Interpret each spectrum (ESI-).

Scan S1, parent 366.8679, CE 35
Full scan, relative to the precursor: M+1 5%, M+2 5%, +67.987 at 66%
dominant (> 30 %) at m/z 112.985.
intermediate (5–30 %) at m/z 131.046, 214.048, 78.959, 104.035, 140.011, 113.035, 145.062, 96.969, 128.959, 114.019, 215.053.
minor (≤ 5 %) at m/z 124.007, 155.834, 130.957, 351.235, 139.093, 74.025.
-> Not annotated. RT 0.6 min.

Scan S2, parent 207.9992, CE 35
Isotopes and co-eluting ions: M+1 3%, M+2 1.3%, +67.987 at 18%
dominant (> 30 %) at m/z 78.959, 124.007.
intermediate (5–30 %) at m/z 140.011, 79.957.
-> Likely Ethanolamine phosphate, NCCOP(=O)(O)O (C2H8NO4P, [M-H+HCOONa]-). This ion alone may not settle the call. RT 0.7 min.
Peak assignments: 140.011: C2H7NO4P- phosphoethanolamine; 78.959: O3P- metaphosphate

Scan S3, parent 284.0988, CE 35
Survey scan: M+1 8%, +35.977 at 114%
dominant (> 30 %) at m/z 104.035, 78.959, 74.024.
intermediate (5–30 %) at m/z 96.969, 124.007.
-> Tentative composition C9H18NO9-. RT 0.7 min.
Possible structures for C9H19NO9 [M-H]- (probability): NC(CO)C(=O)OC(O)C(O)C(O)C(O)C(O)CO (in silico), p=15%; other, p=85%
Peak assignments: 104.035: C3H6NO3- (C6H12O6 lost); 74.024: C2H4NO2-

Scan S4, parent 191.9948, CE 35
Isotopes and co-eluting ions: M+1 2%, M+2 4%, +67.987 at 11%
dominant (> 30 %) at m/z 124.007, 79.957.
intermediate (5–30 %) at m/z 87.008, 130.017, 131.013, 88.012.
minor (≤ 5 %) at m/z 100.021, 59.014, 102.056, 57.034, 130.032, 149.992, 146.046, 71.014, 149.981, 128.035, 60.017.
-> Likely Taurine, NCCS(=O)(=O)O (C2H7NO3S, [M-H+HCOONa]-). This ion alone may not settle the call. RT 0.7 min.
Peak assignments: 124.007: C2H6NO3S- taurine; 87.008: C3H3O3- (H4NNaO2S lost); 59.014: C2H3O2- (CH4NNaO3S lost)

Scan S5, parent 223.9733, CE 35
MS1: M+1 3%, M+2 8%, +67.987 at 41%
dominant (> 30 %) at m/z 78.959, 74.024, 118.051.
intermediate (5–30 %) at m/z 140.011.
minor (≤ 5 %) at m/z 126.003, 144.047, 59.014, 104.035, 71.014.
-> Reads as inorganic or metal-containing ion. This scan alone may not settle the call. RT 0.7 min.

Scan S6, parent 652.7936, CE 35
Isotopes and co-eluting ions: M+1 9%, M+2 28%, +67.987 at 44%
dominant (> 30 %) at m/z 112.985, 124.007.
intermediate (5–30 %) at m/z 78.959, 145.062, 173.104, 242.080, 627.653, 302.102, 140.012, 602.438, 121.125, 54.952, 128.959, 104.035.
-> Reads as inorganic or metal-containing ion. This scan alone may not settle the call. RT 0.6 min.

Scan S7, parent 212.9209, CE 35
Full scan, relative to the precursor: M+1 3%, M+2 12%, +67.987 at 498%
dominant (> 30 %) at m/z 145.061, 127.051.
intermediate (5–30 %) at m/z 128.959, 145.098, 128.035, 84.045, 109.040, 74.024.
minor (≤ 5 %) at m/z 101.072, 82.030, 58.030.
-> Unassigned. RT 0.6 min.

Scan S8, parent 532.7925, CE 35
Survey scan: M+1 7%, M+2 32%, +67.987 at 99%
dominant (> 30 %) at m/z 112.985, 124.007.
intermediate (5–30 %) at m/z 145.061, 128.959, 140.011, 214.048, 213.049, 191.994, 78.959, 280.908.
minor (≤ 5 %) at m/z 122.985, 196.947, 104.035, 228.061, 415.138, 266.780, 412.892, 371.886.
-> Reads as inorganic or metal-containing ion. This scan alone may not settle the call. RT 0.6 min.

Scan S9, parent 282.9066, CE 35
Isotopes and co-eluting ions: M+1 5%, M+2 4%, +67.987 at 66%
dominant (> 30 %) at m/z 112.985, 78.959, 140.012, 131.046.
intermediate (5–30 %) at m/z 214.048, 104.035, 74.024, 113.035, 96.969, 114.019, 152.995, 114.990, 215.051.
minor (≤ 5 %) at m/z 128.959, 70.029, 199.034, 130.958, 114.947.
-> No annotation. RT 0.6 min.

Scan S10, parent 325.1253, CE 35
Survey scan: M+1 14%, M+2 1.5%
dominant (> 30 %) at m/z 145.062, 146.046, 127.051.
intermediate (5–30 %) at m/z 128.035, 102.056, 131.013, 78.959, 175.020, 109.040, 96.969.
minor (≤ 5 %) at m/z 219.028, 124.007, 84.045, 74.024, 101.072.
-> Mass differences fit C6H12O6 to 145.062. RT 0.7 min.

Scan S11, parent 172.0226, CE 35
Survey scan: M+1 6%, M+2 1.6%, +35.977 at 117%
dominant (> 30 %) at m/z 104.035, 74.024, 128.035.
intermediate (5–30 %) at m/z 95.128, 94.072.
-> Tentatively SERINE, NC(CO)C(=O)O (C3H7NO3, [M-H+HCOONa]-). This ion alone may not settle the call. RT 0.7 min.
Peak assignments: 104.035: C3H6NO3- (CHNaO2 lost); 74.024: C2H4NO2- (C2H3NaO3 lost)

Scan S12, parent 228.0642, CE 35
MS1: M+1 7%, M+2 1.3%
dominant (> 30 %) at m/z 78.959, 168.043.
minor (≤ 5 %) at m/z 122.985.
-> Likely Phosphocholine, C[N+](C)(C)CCOP(=O)([O-])O (C5H14NO4P, [M+HCOO]-). RT 0.7 min.
Possible structures (probability): Phosphocholine, C[N+](C)(C)CCOP(=O)([O-])O as [M+HCOO]-, p=88%; Demanyl phosphate, CN(C)CCOP(=O)(O)O as [M+CH3COO]-, p=3%; other, p=9%
Peak assignments: 168.043: C4H11NO4P- from *[N+](C)(C)CCOP(=O)([O-])O; 122.985: C2H4O4P- (C4H11NO2 lost); 78.959: O3P- metaphosphate

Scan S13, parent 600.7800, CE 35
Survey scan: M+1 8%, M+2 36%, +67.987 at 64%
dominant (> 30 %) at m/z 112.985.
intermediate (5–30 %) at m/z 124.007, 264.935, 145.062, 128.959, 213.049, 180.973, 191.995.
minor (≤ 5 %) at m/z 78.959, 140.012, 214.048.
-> Reads as inorganic or metal-containing ion. RT 0.6 min.

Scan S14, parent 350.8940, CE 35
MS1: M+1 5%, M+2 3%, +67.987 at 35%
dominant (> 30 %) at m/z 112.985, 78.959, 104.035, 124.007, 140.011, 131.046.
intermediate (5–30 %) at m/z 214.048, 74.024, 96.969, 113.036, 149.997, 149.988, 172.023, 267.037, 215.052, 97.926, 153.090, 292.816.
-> No annotation. RT 0.6 min.

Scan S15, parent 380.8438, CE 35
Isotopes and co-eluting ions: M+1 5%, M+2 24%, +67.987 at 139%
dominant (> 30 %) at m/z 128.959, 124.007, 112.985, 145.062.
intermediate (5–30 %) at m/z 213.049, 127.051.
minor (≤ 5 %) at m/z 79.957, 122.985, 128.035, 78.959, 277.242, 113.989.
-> No annotation. RT 0.6 min.

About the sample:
Species: Homo sapiens
Instrument: Thermo Fusion Tribrid Orbitrap
Sample: clinical group: non-IBD control; material: colon biopsy; treatment: none (non-IBD control); sample source: Biopsy; factor: Control
Dataset: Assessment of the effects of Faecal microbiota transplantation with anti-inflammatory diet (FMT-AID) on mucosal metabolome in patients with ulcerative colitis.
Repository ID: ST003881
